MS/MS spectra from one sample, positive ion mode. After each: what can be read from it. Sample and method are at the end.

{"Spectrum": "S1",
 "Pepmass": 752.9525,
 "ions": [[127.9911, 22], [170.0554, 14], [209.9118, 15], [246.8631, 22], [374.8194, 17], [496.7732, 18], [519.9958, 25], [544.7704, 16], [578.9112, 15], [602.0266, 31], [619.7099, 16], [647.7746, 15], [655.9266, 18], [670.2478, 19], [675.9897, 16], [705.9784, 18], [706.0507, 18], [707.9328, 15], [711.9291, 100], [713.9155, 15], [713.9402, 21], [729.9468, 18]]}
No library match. Formula: undetermined. Neutral losses: CH3NO to 707.9328. Small ions: 170.0554 C6H8N3O3+. Observed at 12.6 min.

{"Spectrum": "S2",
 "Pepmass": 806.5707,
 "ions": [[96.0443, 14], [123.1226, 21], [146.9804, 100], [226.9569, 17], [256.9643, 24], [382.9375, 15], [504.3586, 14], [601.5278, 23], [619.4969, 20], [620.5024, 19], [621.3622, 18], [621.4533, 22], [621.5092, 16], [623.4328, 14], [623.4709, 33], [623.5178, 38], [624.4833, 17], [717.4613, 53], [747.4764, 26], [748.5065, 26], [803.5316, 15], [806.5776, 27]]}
Ion formula probably C46H81NO8P+. A better scan would help confirm this. Observed at 12.3 min.

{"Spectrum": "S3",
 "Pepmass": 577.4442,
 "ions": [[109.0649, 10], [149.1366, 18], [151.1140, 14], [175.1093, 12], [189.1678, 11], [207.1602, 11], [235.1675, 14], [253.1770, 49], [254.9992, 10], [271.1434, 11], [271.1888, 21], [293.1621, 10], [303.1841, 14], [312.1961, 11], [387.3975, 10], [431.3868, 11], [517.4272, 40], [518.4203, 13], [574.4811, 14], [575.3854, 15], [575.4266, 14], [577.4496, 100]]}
Ion formula probably C33H62NaO6+. Observed at 9.6 min.
Annotated peaks: 577.4496: C33H62NaO6+ (precursor); 431.3868: C27H52NaO2+; 253.1770: C13H26NaO3+; 235.1675: C13H24NaO2+; 207.1602: C10H23O4+; 175.1093: C10H16NaO+; 109.0649: C7H9O+

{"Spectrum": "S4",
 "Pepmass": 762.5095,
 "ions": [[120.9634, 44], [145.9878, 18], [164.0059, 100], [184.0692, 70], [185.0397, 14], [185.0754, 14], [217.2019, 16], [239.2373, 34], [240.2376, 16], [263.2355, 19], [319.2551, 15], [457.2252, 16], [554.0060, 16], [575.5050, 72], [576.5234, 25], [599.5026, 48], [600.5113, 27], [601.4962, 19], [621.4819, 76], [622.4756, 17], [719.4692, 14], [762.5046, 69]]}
Ion formula probably C41H74NNaO8P+. A better scan would help confirm this. Observed at 12.1 min.

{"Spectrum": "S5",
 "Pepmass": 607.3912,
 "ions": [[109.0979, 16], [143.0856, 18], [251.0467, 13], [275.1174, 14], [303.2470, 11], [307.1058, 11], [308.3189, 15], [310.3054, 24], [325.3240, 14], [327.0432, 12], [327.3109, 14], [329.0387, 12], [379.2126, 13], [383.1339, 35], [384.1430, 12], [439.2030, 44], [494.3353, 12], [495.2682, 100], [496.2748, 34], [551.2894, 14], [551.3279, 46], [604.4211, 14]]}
Ion formula probably C38H56O4P+. Observed at 9.7 min.

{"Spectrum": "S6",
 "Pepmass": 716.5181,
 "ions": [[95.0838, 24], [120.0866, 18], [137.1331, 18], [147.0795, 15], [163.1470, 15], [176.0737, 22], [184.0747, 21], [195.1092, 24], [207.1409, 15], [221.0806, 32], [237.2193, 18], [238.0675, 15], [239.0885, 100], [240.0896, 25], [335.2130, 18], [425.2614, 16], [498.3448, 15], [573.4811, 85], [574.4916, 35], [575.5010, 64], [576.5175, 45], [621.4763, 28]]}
Ion formula probably C39H75NO8P+. Observed at 9.3 min.
Annotated peaks: 575.5010: C37H67O4+; 221.0806: C12H13O4+; 163.1470: C12H19+; 147.0795: C10H11O+; 137.1331: C10H17+

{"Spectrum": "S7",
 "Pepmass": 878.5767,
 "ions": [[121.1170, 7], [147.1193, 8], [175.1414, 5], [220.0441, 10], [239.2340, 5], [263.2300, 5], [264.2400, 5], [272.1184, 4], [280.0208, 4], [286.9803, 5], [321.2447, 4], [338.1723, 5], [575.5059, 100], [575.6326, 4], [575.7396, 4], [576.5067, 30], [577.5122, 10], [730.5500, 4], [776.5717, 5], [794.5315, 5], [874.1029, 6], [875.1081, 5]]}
Ion formula probably C45H85NO13P+. Class: Glycerophospholipids. Observed at 9.4 min.
Annotated peaks: 794.5315: C44H77NO9P+; 575.5059: C37H67O4+; 338.1723: C14H29NO6P+; 280.0208: C8H11NO8P+

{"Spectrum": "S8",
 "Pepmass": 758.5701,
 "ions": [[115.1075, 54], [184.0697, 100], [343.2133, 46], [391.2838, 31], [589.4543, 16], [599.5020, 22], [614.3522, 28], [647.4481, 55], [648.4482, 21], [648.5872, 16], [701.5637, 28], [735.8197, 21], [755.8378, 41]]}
Composition C42H81NO8P+; not identified further. Observed at 11.4 min.

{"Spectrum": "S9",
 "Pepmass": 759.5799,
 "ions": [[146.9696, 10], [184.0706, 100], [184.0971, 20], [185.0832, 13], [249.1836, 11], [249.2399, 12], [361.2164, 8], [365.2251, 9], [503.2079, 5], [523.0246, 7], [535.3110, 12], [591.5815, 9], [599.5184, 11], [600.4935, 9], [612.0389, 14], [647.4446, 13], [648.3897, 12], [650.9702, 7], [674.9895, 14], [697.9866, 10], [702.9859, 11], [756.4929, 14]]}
Ion formula probably C45H80N2O5P+. Some main peaks are unassigned, so the spectrum may be mixed. Observed at 11.5 min.

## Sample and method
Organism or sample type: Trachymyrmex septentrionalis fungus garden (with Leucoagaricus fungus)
MS platform: maXis
Latitude and longitude as deposited: 33.08 N, 81.77 W
Method: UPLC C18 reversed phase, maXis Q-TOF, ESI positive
Material: fungus garden
Extract: dichloromethane-methanol 2:1
Health: healthy
Setting: Georgia (colony collection site)
Title: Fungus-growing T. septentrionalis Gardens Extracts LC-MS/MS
Keywords: Trachymyrmex septentrionalis
